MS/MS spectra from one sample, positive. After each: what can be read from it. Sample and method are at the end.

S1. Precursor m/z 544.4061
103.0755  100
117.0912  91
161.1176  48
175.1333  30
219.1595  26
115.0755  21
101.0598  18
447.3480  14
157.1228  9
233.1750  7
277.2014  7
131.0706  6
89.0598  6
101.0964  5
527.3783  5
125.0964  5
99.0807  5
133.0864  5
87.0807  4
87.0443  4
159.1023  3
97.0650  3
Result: Low-mass fragments fit 161.1176 C8H17O3+, 157.1228 C9H17O2+, 131.0706 C6H11O3+, 117.0912 C6H13O2+, 115.0755 C6H11O2+, 103.0755 C5H11O2+, 101.0964 C6H13O+, 101.0598 C5H9O2+, 89.0598 C4H9O2+. Elutes at 466 s.

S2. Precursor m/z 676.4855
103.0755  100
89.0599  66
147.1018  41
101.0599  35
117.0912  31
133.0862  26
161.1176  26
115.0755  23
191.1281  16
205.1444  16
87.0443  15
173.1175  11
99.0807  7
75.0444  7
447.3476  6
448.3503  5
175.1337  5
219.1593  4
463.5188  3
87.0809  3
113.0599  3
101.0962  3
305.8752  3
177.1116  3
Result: Low-mass fragments fit 173.1175 C9H17O3+, 161.1176 C8H17O3+, 147.1018 C7H15O3+, 133.0862 C6H13O3+, 117.0912 C6H13O2+, 115.0755 C6H11O2+, 103.0755 C5H11O2+, 101.0599 C5H9O2+, 99.0807 C6H11O+, 89.0599 C4H9O2+, 87.0443 C4H7O2+, 75.0444 C3H7O2+. Possible markers: 133.0862 (polyethylene glycol unit), 89.0599 (polyethylene glycol unit). Elutes at 467 s.

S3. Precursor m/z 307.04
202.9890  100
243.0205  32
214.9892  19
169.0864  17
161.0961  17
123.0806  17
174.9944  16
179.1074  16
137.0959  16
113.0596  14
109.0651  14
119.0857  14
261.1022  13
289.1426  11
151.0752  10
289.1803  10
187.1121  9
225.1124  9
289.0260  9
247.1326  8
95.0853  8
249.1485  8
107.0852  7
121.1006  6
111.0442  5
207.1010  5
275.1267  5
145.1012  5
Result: Low-mass fragments fit 109.0651 C7H9O+, 95.0853 C7H11+. Elutes at 481 s.

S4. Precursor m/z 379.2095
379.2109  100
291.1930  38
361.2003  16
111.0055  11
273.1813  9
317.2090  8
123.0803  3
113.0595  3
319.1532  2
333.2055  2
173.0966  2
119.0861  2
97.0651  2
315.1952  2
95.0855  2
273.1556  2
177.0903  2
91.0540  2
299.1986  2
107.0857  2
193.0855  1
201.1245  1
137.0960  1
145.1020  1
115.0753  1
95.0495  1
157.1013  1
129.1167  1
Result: Low-mass fragments fit 119.0861 C9H11+, 97.0651 C6H9O+. Elutes at 482 s.

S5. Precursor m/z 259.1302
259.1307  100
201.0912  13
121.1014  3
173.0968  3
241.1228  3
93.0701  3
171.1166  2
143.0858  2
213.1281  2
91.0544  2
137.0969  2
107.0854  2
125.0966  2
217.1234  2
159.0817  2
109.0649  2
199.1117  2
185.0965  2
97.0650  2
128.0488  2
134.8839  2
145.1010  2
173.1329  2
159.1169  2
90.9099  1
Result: Low-mass fragments fit 173.1329 C13H17+, 159.1169 C12H15+, 145.1010 C11H13+, 137.0969 C9H13O+, 125.0966 C8H13O+, 121.1014 C9H13+, 109.0649 C7H9O+, 107.0854 C8H11+, 97.0650 C6H9O+, 93.0701 C7H9+, 91.0544 C7H7+. Possible markers: 91.0544 (benzyl or tropylium). Elutes at 482 s.

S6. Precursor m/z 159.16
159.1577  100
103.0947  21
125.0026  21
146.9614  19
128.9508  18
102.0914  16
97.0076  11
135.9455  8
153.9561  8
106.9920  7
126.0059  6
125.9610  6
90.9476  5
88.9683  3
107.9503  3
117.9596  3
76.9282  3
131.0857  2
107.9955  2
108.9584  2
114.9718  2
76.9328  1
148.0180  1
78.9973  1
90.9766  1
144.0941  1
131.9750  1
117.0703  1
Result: Low-mass fragments fit 102.0914 C5H12NO+. Elutes at 487 s.

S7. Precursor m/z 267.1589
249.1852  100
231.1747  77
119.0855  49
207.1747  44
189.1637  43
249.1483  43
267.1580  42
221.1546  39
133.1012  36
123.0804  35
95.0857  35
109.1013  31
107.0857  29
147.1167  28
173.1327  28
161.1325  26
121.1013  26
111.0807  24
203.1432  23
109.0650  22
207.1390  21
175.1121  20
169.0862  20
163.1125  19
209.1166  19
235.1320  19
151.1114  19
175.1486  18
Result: Low-mass fragments fit 173.1327 C13H17+, 163.1125 C11H15O+, 161.1325 C12H17+, 147.1167 C11H15+, 133.1012 C10H13+, 123.0804 C8H11O+, 121.1013 C9H13+, 119.0855 C9H11+, 111.0807 C7H11O+, 109.1013 C8H13+, 109.0650 C7H9O+, 107.0857 C8H11+, 95.0857 C7H11+. Elutes at 488 s.

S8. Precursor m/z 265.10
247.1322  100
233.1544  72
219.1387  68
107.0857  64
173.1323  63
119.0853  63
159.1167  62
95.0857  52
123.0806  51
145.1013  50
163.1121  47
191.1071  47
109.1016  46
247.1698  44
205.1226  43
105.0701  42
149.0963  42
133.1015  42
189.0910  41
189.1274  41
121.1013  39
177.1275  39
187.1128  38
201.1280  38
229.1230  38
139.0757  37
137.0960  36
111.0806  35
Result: Low-mass fragments fit 173.1323 C13H17+, 163.1121 C11H15O+, 159.1167 C12H15+, 149.0963 C10H13O+, 145.1013 C11H13+, 139.0757 C8H11O2+, 137.0960 C9H13O+, 133.1015 C10H13+, 123.0806 C8H11O+, 121.1013 C9H13+, 119.0853 C9H11+, 111.0806 C7H11O+, 109.1016 C8H13+, 107.0857 C8H11+, 105.0701 C8H9+, 95.0857 C7H11+. Elutes at 496 s.

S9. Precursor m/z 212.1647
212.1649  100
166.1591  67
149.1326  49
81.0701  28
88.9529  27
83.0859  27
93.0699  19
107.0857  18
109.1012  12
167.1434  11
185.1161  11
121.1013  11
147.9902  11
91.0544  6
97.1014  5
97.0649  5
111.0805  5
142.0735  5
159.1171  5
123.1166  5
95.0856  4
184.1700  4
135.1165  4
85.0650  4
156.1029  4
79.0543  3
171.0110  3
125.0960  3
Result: Low-mass fragments fit 167.1434 C11H19O+, 166.1591 C11H20N+, 149.1326 C11H17+, 135.1165 C10H15+, 123.1166 C9H15+, 121.1013 C9H13+, 111.0805 C7H11O+, 109.1012 C8H13+, 107.0857 C8H11+, 97.1014 C7H13+, 97.0649 C6H9O+, 95.0856 C7H11+, 93.0699 C7H9+, 85.0650 C5H9O+, 83.0859 C6H11+, 81.0701 C6H9+, 79.0543 C6H7+. Elutes at 497 s.

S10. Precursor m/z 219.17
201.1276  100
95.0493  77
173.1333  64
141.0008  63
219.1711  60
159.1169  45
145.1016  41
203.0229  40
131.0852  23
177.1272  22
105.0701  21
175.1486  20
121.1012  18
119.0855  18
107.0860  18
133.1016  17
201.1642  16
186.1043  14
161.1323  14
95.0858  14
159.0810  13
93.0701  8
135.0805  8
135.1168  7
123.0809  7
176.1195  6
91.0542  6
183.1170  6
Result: No annotation. Elutes at 511 s.

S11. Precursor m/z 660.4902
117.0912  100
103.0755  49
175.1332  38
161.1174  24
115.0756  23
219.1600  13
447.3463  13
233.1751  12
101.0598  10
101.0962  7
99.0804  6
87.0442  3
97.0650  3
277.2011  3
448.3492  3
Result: Low-mass fragments fit 161.1174 C8H17O3+, 117.0912 C6H13O2+, 115.0756 C6H11O2+, 103.0755 C5H11O2+, 101.0962 C6H13O+, 101.0598 C5H9O2+, 99.0804 C6H11O+. Elutes at 541 s.

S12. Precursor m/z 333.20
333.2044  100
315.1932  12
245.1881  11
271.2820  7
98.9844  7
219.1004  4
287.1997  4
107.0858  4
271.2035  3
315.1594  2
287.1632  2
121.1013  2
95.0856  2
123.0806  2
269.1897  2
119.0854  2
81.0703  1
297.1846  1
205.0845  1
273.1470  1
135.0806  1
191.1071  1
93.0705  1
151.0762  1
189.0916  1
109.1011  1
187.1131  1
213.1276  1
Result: Low-mass fragments fit 135.0806 C9H11O+, 123.0806 C8H11O+, 121.1013 C9H13+, 119.0854 C9H11+, 109.1011 C8H13+, 107.0858 C8H11+, 95.0856 C7H11+, 93.0705 C7H9+, 81.0703 C6H9+. Elutes at 565 s.

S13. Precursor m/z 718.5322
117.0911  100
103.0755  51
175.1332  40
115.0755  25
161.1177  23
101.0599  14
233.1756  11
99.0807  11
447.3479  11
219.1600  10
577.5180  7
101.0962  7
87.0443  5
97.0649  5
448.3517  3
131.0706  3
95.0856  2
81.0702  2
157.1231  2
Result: Low-mass fragments fit 161.1177 C8H17O3+, 117.0911 C6H13O2+, 115.0755 C6H11O2+, 103.0755 C5H11O2+, 101.0962 C6H13O+, 101.0599 C5H9O2+, 99.0807 C6H11O+, 97.0649 C6H9O+, 87.0443 C4H7O2+. Elutes at 569 s.

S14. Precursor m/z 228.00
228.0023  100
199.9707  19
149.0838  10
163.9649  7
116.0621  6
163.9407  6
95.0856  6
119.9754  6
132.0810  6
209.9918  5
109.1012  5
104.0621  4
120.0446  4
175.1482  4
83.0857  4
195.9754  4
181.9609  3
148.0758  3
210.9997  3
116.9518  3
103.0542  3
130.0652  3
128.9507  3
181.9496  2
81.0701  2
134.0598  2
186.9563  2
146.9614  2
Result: No annotation. Elutes at 573 s.

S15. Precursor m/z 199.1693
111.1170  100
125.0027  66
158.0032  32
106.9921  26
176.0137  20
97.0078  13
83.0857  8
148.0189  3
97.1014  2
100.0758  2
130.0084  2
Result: Low-mass fragments fit 111.1170 C8H15+, 83.0857 C6H11+. Elutes at 581 s.

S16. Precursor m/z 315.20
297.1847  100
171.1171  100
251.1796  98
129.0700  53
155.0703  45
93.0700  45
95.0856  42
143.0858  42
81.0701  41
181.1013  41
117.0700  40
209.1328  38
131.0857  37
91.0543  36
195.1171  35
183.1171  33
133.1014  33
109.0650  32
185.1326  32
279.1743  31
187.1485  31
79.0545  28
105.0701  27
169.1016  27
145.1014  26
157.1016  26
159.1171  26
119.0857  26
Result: Low-mass fragments fit 155.0703 C8H11O3+, 109.0650 C7H9O+, 105.0701 C8H9+, 95.0856 C7H11+, 93.0700 C7H9+, 91.0543 C7H7+, 81.0701 C6H9+, 79.0545 C6H7+. Possible markers: 91.0543 (benzyl or tropylium). Elutes at 582 s.

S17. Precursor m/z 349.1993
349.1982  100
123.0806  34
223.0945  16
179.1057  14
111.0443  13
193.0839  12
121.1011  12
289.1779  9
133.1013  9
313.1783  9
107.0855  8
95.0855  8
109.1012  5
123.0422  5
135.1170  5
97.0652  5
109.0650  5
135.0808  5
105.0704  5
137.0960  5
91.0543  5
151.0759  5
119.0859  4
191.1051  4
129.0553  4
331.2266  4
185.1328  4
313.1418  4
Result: Low-mass fragments fit 151.0759 C9H11O2+, 137.0960 C9H13O+, 135.1170 C10H15+, 135.0808 C9H11O+, 133.1013 C10H13+, 129.0553 C6H9O3+, 123.0806 C8H11O+, 121.1011 C9H13+, 119.0859 C9H11+, 111.0443 C6H7O2+, 109.1012 C8H13+, 109.0650 C7H9O+, 107.0855 C8H11+, 105.0704 C8H9+, 97.0652 C6H9O+, 95.0855 C7H11+, 91.0543 C7H7+. Elutes at 587 s.

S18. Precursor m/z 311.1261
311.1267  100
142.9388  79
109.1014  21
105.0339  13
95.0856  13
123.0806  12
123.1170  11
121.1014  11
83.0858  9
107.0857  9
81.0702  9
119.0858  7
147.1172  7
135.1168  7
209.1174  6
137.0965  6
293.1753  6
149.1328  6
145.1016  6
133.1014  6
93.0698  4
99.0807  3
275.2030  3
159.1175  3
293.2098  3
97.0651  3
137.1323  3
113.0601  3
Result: Low-mass fragments fit 149.1328 C11H17+, 147.1172 C11H15+, 145.1016 C11H13+, 137.0965 C9H13O+, 135.1168 C10H15+, 133.1014 C10H13+, 123.1170 C9H15+, 123.0806 C8H11O+, 121.1014 C9H13+, 119.0858 C9H11+, 109.1014 C8H13+, 107.0857 C8H11+, 95.0856 C7H11+, 83.0858 C6H11+, 81.0702 C6H9+. Elutes at 597 s.

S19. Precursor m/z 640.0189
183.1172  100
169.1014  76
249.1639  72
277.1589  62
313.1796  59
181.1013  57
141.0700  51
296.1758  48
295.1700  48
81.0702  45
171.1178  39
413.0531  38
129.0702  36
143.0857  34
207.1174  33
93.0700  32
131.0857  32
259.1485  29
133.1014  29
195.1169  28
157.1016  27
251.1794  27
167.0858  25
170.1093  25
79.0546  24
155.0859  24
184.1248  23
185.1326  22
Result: Low-mass fragments fit 169.1014 C13H13+, 157.1016 C12H13+, 155.0859 C12H11+, 143.0857 C11H11+, 141.0700 C11H9+, 133.1014 C10H13+, 131.0857 C10H11+, 129.0702 C10H9+, 93.0700 C7H9+, 81.0702 C6H9+, 79.0546 C6H7+. Elutes at 604 s.

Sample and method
Sample origin: Pseudo-nitzschia multiseries
Mass spectrometer: Q-Exactive
Sample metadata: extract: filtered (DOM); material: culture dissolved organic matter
Title: Pseudonitzschia Metabolomes
Repository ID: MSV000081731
